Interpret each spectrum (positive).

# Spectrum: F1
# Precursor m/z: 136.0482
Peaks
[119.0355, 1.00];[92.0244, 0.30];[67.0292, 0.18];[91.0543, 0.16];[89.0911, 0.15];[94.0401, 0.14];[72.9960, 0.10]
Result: By mass alone: 94.0401 C4H4N3+, 92.0244 C4H2N3+, 67.0292 C3H3N2+. The spectrum may be mixed. Retention time: 13.1 min. Collision energy 53.

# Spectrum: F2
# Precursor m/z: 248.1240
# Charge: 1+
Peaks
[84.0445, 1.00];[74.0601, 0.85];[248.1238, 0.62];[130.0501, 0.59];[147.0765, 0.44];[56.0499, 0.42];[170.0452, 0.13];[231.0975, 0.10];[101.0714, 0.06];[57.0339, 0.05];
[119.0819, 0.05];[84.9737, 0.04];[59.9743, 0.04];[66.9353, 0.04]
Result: Tentatively H-thr-gln-oh, CC(O)C(N)C(=O)NC(CCC(N)=O)C(=O)O or a related isomer (C9H17N3O5, [M+H]+). Class: Carboxylic acids and derivatives. (p = 0.56). Retention time: 13.2 min. Collision energy 53.
Fragment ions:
  56.0499 = C3H6N+ (loss of C6H12N2O5)
  57.0339 = C3H5O+ (loss of C6H13N3O4)
  74.0601 = C3H8NO+ (loss of C6H10N2O4)
  84.0445 = C4H6NO+ (loss of C5H12N2O4)
  101.0714 = C4H9N2O+ (loss of C5H9NO4)
  119.0819 = C4H11N2O2+ (loss of C5H7NO3)
  130.0501 = C5H8NO3+ (loss of C4H10N2O2)
  147.0765 = C5H11N2O3+ (loss of C4H7NO2)
  170.0452 = C7H8NO4+ (loss of C2H10N2O)
  231.0975 = C9H15N2O5+ (loss of NH3)
  248.1238 = precursor
Chance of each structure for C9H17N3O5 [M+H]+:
  H-thr-gln-oh, CC(O)C(N)C(=O)NC(CCC(N)=O)C(=O)O 0.56
  not listed 0.44

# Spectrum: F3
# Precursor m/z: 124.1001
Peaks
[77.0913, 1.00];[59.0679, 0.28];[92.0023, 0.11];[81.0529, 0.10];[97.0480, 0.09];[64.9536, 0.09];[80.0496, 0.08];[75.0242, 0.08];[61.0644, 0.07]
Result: By mass alone: 80.0496 C5H6N+. Retention time: 13.2 min. Collision energy 53.

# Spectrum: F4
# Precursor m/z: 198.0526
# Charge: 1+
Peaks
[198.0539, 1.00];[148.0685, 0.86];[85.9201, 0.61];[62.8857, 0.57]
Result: Best ion formula, uncertain: C5H13NO5P+. Another ion of the same compound would help confirm this. Much of the strong signal is not assigned to this ion. Retention time: 12.7 min. Collision energy 53.

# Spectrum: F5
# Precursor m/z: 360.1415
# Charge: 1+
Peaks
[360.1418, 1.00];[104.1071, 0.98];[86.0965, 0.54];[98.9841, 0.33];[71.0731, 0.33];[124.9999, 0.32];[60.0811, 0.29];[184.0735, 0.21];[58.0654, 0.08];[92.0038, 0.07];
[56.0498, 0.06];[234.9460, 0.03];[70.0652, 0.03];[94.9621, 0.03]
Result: Ranked ion formulas (unconfirmed): C12H27NO9P+ (84% of fragment height); C17H23NNaO6+ (84% of fragment height). The first would be C12H26NO9P as [M+H]+. If C12H27NO9P+: assigned ions: 184.0735 C5H15NO4P+, 124.9999 C2H6O4P+, 104.1071 C5H14NO+, 98.9841 H4O4P+, 86.0965 C5H12N+, 60.0811 C3H10N+, 58.0654 C3H8N+, 56.0498 C3H6N+. Retention time: 12.8 min. Collision energy 53.

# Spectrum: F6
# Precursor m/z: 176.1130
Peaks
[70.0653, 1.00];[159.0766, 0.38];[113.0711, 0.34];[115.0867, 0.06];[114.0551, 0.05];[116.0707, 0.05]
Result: Unknown. The spectrum may be mixed. Retention time: 12.6 min. Collision energy 53.

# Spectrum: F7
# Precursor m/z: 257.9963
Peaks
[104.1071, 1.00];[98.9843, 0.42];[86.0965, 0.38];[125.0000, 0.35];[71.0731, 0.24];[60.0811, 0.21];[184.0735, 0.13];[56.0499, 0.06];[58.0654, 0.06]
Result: By mass alone: 56.0499 C3H6N+. The spectrum may be mixed. Retention time: 13.5 min. Collision energy 53.

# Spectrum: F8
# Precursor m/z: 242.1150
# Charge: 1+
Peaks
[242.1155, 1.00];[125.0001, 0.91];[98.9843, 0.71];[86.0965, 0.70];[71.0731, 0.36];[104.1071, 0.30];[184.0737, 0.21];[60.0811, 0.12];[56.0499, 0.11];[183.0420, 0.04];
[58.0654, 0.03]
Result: C8H21NO5P+; most likely C8H21NO5P as [M]+. No structure assigned. (p = 0.72). Retention time: 13.0 min. Collision energy 53.
Fragment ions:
  56.0499 = C3H6N+ (loss of C5H15O5P)
  60.0811 = C3H10N+ (loss of C5H11O5P)
  86.0965 = C5H12N+ (loss of C3H9O5P)
  98.9843 = H4O4P+ (loss of C8H17NO)
  104.1071 = C5H14NO+ (loss of C3H7O4P)
  125.0001 = C2H6O4P+ (loss of C6H15NO)
  183.0420 = C5H12O5P+ (loss of C3H9N)
  184.0737 = C5H15NO4P+ (loss of C3H6O)
  242.1155 = precursor
Chance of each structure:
  C[N+](C)(C)CCOP(=O)(O)OCCCO as [M]+ 0.30
  CC(O)COP(=O)([O-])OCC[N+](C)(C)C as [M+H]+ (in silico) 0.09
  not listed 0.61

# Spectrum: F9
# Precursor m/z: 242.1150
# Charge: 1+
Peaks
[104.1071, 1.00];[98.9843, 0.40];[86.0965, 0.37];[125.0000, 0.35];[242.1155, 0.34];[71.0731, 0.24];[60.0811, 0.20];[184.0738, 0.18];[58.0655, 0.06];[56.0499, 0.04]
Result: C8H21NO5P+; most likely C8H21NO5P as [M]+. No structure assigned. (p = 0.72). Retention time: 12.7 min. Collision energy 53.
Fragment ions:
  56.0499 = C3H6N+ (loss of C5H15O5P)
  58.0655 = C3H8N+ (loss of C5H13O5P)
  60.0811 = C3H10N+ (loss of C5H11O5P)
  86.0965 = C5H12N+ (loss of C3H9O5P)
  98.9843 = H4O4P+ (loss of C8H17NO)
  104.1071 = C5H14NO+ (loss of C3H7O4P)
  125.0000 = C2H6O4P+ (loss of C6H15NO)
  184.0738 = C5H15NO4P+ (loss of C3H6O)
  242.1155 = precursor
Chance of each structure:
  C[N+](C)(C)CCOP(=O)(O)OCCCO as [M]+ 0.30
  CC(O)COP(=O)([O-])OCC[N+](C)(C)C as [M+H]+ (in silico) 0.09
  not listed 0.61

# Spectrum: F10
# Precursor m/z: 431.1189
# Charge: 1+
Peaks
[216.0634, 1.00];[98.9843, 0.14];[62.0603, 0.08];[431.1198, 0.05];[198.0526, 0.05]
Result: Best ion formula, uncertain: C10H29N2O12P2+. (p = 0.84). Retention time: 12.7 min. Collision energy 53.
Fragment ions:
  62.0603 = C2H8NO+
  98.9843 = H4O4P+
  198.0526 = C5H13NO5P+
  216.0634 = C5H15NO6P+
  431.1198 = precursor

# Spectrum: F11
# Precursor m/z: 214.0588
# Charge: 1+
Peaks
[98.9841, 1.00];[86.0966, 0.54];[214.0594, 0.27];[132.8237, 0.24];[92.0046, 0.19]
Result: Tentatively Citrulline, NC(=O)NCCCC(N)C(=O)O or a related isomer (C6H13N3O3, [M+K]+). Class: Carboxylic acids and derivatives. Another ion of the same compound would help confirm this. (p = 0.57). Retention time: 12.6 min. Collision energy 53.
Fragment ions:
  86.0966 = C5H12N+ (loss of CHKN2O3)
  98.9841 = C2H4KO2+ (loss of C4H9N3O)
  214.0594 = precursor

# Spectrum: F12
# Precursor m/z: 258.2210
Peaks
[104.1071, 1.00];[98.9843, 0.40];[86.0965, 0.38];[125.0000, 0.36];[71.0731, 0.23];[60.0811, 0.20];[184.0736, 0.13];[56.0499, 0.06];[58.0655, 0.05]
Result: By mass alone: 86.0965 C5H12N+, 60.0811 C3H10N+, 58.0655 C3H8N+, 56.0499 C3H6N+. The spectrum may be mixed. Retention time: 13.5 min. Collision energy 53.

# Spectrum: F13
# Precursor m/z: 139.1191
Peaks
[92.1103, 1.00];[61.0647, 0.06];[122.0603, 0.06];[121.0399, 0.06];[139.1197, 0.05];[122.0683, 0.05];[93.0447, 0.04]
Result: Unknown. Retention time: 12.6 min. Collision energy 53.

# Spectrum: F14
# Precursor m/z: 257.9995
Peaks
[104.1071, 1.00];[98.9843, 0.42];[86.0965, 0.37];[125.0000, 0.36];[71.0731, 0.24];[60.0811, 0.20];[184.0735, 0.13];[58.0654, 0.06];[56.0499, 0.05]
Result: By mass alone: 56.0499 C3H6N+. The spectrum may be mixed. Retention time: 13.4 min. Collision energy 53.

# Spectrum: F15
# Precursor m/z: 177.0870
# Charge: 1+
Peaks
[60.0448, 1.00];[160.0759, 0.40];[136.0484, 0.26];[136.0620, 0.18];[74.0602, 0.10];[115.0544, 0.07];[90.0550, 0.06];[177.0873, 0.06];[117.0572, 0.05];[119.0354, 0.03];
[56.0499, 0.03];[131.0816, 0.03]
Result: Tentatively H-ser-ala-oh, CC(NC(=O)C(N)CO)C(=O)O or a related isomer (C6H12N2O4, [M+H]+). Class: Carboxylic acids and derivatives. (p = 0.64). Retention time: 12.5 min. Collision energy 53.
Fragment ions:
  60.0448 = C2H6NO+ (loss of C4H7NO3)
  74.0602 = C3H8NO+ (loss of C3H5NO3)
  90.0550 = C3H8NO2+ (loss of C3H5NO2)
  177.0873 = precursor
Chance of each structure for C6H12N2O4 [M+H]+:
  H-ser-ala-oh, CC(NC(=O)C(N)CO)C(=O)O 0.64
  not listed 0.36

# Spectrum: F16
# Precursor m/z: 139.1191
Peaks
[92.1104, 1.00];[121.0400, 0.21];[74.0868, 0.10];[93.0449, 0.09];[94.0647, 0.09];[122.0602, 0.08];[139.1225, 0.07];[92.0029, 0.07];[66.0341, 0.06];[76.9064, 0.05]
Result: No confident match or formula. Retention time: 12.9 min. Collision energy 53.

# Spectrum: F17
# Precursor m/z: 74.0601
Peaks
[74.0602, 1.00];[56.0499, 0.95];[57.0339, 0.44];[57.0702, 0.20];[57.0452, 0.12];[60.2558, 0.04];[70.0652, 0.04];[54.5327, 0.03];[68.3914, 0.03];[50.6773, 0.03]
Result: [M+H]+ of C3H7NO; best candidate, uncertain: Aminoacetone, CC(=O)CN. (p = 0.51). Retention time: 12.8 min. Collision energy 53.
Fragment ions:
  56.0499 = C3H6N+ (loss of H2O)
  57.0339 = C3H5O+ (loss of NH3)
  74.0602 = precursor
Chance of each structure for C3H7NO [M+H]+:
  Aminoacetone, CC(=O)CN 0.51
  not listed 0.49

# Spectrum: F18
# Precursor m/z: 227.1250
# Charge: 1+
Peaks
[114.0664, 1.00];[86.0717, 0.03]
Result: The ion is C8H15N6O2+. A better scan would help confirm this. (p = 0.97). Retention time: 12.8 min. Collision energy 53.
Fragment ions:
  114.0664 = C4H8N3O+ (loss of C4H7N3O)

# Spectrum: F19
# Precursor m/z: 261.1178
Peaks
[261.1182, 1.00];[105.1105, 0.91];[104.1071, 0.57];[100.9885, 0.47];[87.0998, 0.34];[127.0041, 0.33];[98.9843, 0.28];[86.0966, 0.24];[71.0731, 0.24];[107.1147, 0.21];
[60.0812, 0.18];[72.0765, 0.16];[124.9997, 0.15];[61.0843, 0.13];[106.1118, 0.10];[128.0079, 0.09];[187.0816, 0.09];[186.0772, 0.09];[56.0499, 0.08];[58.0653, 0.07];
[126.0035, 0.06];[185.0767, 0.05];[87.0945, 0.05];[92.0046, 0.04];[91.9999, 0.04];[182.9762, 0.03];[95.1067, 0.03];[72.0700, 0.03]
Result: By mass alone: 104.1071 C5H14NO+, 60.0812 C3H10N+, 58.0653 C3H8N+, 56.0499 C3H6N+. Retention time: 13.5 min. Collision energy 53.

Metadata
Source: Mus musculus
Acquired on: Thermo Q Exactive Orbitrap
Material: duodenum intestinal content
Treatment: vehicle (saline)
Time: 4 h after injection
This injection: chromatography: HILIC; Merck SeQuant ZIC-HILIC (150 x 2.1 mm, 5 µm); treatment group: Vehicle; sample source: Intestinal content
Project: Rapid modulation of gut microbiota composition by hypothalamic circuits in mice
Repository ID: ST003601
